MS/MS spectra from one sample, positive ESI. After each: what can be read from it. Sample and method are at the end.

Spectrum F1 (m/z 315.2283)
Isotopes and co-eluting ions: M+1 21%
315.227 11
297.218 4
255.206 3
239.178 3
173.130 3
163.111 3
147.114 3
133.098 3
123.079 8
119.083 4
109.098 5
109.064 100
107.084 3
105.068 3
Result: [M+H]+ of C21H30O2; best candidate, uncertain: progesterone, CC(=O)C1CCC2C3CCC4=CC(=O)CCC4(C)C3CCC12C. Class: Steroids and steroid derivatives. Confidence 0.59. It comes off at 7.8 min. CE 23.
Annotated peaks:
109.064 = C7H9O+
123.079 = C8H11O+
315.227 = precursor
Possible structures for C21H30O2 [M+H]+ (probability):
59% progesterone, CC(=O)C1CCC2C3CCC4=CC(=O)CCC4(C)C3CCC12C
8% C=C1CCC(O)CC1=CC=C1CCCC2(C)C(C(C)=O)CCC12
7% CC(=O)C1CCC2C1CCC1(C)C2CCC2=CC(=O)CCC21C
4% CC(C)C12CCC3C(CCC4=CC(=O)CCC43C)C1CCC2=O
22% other

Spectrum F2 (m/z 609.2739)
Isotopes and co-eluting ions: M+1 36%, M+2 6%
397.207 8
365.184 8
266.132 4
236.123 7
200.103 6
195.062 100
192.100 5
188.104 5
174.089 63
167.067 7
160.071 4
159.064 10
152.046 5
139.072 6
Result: The ion is C33H41N2O9+. It comes off at 7.8 min. CE 46.

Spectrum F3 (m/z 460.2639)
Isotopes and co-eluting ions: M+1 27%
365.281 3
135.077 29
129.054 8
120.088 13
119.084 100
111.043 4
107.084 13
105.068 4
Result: Best ion formula, uncertain: C26H38NO6+. A better scan would help confirm this. Confidence 0.90. It comes off at 7.8 min. CE 34.
Annotated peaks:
107.084 = C8H11+
119.084 = C9H11+
129.054 = C6H9O3+

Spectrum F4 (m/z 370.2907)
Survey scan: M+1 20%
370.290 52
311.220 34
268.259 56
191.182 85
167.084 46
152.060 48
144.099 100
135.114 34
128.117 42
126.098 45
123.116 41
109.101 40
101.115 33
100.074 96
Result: The ion is C21H40NO4+. A better scan would help confirm this. Some main peaks are unassigned, so the spectrum may be mixed. It comes off at 7.8 min. CE 27.

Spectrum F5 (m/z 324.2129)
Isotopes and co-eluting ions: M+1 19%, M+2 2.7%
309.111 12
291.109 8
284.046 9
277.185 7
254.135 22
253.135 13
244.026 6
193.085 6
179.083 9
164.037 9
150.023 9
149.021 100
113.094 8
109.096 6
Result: Best ion formula, uncertain: C18H30NO4+. A better scan would help confirm this. Confidence 0.87. It comes off at 7.8 min. CE 23.
Annotated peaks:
149.021 = C8H5O3+
193.085 = C11H13O3+

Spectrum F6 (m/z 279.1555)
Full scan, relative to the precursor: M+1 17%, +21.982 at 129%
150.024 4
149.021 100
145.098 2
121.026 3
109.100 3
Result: The ion is C16H23O4+. A better scan would help confirm this. Some main peaks are unassigned, so the spectrum may be mixed. It comes off at 7.8 min. CE 20.

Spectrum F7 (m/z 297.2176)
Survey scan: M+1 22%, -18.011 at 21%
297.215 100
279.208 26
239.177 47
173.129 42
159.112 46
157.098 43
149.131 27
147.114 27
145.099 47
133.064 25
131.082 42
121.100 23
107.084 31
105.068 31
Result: Low-mass fragments fit 149.131 C11H17+, 145.099 C11H13+, 121.100 C9H13+, 105.068 C8H9+. It comes off at 7.8 min. CE 21.

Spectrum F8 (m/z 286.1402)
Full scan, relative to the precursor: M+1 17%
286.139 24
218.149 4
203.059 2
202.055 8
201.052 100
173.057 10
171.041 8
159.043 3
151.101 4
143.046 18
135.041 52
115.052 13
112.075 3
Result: The ion is C17H20NO3+. A better scan would help confirm this. Some main peaks are unassigned, so the spectrum may be mixed. It comes off at 7.8 min. CE 20.

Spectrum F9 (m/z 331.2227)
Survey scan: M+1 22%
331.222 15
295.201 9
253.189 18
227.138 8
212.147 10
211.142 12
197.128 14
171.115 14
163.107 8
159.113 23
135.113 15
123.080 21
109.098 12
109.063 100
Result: The ion is C21H31O3+. Class: Steroids and steroid derivatives. A better scan would help confirm this. Confidence 0.97. It comes off at 7.8 min. CE 24.
Annotated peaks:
109.063 = C7H9O+
123.080 = C8H11O+
171.115 = C13H15+
331.222 = precursor
Possible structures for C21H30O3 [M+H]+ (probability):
12% 16alpha-hydroxyprogesterone, CC(=O)C1C(O)CC2C3CCC4=CC(=O)CCC4(C)C3CCC21C
11% hydroxyprogesterone, CC(=O)C1(O)CCC2C3CCC4=CC(=O)CCC4(C)C3CCC21C
7% COC(=O)C1CCC2C3CCC4=CC(=O)CCC4(C)C3CCC12C
70% other

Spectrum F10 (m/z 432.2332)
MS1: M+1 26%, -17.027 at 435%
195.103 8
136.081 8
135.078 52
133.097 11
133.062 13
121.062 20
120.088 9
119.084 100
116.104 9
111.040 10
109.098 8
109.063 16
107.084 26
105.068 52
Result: Best ion formula, uncertain: C24H34NO6+. A better scan would help confirm this. Confidence 0.83. It comes off at 7.8 min. CE 32.
Annotated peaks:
105.068 = C8H9+
107.084 = C8H11+
109.063 = C7H9O+
119.084 = C9H11+

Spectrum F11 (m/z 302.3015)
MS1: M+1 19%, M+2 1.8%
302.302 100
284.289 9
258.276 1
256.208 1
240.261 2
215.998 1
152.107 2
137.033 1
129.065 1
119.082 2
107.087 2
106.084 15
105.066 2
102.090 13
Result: The ion is C18H40NO2+. A better scan would help confirm this. It comes off at 7.9 min. CE 22.

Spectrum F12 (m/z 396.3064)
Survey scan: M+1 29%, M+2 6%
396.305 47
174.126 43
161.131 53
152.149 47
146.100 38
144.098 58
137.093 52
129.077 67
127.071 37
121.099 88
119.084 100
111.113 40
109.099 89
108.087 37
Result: Best ion formula, uncertain: C23H42NO4+. A better scan would help confirm this. Some main peaks are unassigned, so the spectrum may be mixed. It comes off at 7.9 min. CE 29.

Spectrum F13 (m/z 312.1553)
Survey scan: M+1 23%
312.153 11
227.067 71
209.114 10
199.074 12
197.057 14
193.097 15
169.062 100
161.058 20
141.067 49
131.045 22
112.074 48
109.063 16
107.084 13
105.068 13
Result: The ion is C19H22NO3+. A better scan would help confirm this. Some main peaks are unassigned, so the spectrum may be mixed. It comes off at 7.9 min. CE 23.

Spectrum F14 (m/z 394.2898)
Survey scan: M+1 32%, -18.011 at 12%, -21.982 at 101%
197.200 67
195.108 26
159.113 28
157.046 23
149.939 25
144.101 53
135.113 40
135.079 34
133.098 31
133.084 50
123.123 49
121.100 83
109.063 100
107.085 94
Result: Best ion formula, uncertain: C21H41NNaO4+. Another ion of the same compound would help confirm this. Confidence 0.85. It comes off at 7.9 min. CE 29.
Annotated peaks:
107.085 = C8H11+
109.063 = C7H9O+
121.100 = C9H13+
135.079 = C9H11O+
144.101 = C7H14NO2+
157.046 = C5H10NaO4+

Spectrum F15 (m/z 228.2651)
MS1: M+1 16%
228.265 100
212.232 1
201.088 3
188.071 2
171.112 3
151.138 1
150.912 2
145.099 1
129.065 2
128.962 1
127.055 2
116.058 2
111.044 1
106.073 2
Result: Not annotated. It comes off at 7.9 min. CE 15.8.

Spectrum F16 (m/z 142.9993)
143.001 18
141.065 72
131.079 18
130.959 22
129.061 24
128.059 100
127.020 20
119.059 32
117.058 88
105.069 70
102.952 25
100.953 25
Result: Mass differences fit C3H6 to 100.953. It comes off at 7.9 min. CE 9.

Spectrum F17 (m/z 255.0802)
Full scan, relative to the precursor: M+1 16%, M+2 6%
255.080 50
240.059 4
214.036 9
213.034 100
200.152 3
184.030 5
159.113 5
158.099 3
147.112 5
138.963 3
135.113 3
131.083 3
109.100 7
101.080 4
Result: Mass differences fit C3H6 to 213.034. Low-mass fragments fit 109.100 C8H13+. It comes off at 7.9 min. CE 18.

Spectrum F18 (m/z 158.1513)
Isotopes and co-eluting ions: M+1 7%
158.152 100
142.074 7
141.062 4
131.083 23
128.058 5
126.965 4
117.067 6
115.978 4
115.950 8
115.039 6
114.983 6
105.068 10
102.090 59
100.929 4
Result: Mass differences fit C4H8 to 102.090. It comes off at 7.9 min. CE 10.

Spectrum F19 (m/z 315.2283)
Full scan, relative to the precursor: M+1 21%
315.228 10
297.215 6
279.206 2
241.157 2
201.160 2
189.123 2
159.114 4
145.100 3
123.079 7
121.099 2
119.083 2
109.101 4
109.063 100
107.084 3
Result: Tentatively progesterone, CC(=O)C1CCC2C3CCC4=CC(=O)CCC4(C)C3CCC12C or a related isomer (C21H30O2, [M+H]+). Class: Steroids and steroid derivatives. A better scan would help confirm this. Confidence 0.66. It comes off at 7.9 min. CE 23.
Annotated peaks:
109.063 = C7H9O+
123.079 = C8H11O+
315.228 = precursor
Possible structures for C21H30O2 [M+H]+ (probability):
47% progesterone, CC(=O)C1CCC2C3CCC4=CC(=O)CCC4(C)C3CCC12C
14% CC(=O)C1CCC2C1CCC1(C)C2CCC2=CC(=O)CCC21C
9% C=C1CCC(O)CC1=CC=C1CCCC2(C)C(C(C)=O)CCC12
5% CC(C)C12CCC3C(CCC4=CC(=O)CCC43C)C1CCC2=O
3% CC(=O)C1CCC2C3CCC4=CCC(=O)CC4(C)C3CCC12C
22% other

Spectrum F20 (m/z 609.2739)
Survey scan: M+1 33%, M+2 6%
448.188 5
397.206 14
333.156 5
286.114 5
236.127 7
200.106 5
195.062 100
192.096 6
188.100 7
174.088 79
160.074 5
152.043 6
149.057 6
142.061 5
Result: The ion is C33H41N2O9+. A better scan would help confirm this. It comes off at 7.9 min. CE 46.

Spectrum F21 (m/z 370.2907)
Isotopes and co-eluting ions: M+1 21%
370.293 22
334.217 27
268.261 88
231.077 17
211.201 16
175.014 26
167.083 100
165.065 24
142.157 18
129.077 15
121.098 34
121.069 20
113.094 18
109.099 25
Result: Best ion formula, uncertain: C21H40NO4+. A better scan would help confirm this. Some main peaks are unassigned, so the spectrum may be mixed. It comes off at 7.9 min. CE 27.

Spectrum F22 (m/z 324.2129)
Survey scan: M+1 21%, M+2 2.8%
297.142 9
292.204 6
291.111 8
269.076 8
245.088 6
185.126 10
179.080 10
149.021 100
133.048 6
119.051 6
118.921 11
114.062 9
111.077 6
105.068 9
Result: The ion is C18H30NO4+. A better scan would help confirm this. Some main peaks are unassigned, so the spectrum may be mixed. It comes off at 8.0 min. CE 23.

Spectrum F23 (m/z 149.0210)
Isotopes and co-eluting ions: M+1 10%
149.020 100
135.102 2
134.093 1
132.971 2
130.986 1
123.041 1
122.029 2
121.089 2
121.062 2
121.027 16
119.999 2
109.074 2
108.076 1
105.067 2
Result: Mass differences fit CO to 121.027. It comes off at 8.0 min. CE 9.

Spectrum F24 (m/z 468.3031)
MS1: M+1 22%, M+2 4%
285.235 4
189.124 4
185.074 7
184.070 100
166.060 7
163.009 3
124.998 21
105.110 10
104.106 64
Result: The ion is C22H47NO7P+. A better scan would help confirm this. It comes off at 8.0 min. CE 35.

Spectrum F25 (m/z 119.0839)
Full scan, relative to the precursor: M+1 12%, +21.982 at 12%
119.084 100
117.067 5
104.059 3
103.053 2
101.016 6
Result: The ion is C9H11+. A better scan would help confirm this. It comes off at 8.0 min. CE 7.

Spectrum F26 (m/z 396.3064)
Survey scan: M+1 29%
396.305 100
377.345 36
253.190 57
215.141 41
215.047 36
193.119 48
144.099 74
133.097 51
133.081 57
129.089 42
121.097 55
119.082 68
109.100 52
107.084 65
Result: Best ion formula, uncertain: C23H42NO4+. A better scan would help confirm this. Some main peaks are unassigned, so the spectrum may be mixed. It comes off at 8.1 min. CE 29.

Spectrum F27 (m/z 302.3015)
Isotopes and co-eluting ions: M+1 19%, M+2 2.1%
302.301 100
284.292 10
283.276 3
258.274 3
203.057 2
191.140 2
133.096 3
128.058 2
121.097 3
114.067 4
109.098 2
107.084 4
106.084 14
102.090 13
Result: The ion is C18H40NO2+. A better scan would help confirm this. It comes off at 8.1 min. CE 22.

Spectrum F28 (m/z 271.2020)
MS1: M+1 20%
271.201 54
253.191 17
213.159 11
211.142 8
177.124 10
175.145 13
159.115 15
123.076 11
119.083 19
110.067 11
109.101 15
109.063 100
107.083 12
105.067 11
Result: Mass differences fit H2O to 253.191. Low-mass fragments fit 159.115 C12H15+, 109.101 C8H13+. It comes off at 8.1 min. CE 19.

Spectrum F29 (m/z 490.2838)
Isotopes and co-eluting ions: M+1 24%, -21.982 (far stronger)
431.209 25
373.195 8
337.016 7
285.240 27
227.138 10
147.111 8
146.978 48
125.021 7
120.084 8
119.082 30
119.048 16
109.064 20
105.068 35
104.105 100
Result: Probably LPC 14:0, C22H46NO7P, as [M+Na]+. A better scan would help confirm this. Confidence 0.72. It comes off at 8.1 min. CE 37.
Annotated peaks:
104.105 = C5H14NO+
109.064 = C7H9O+
119.048 = C8H7O+
285.240 = C17H33O3+

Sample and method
Species: Homo sapiens
Acquired on: Agilent 6550 QTOF
Material: follicular fluid
Method: RPLC positive mode
Sample: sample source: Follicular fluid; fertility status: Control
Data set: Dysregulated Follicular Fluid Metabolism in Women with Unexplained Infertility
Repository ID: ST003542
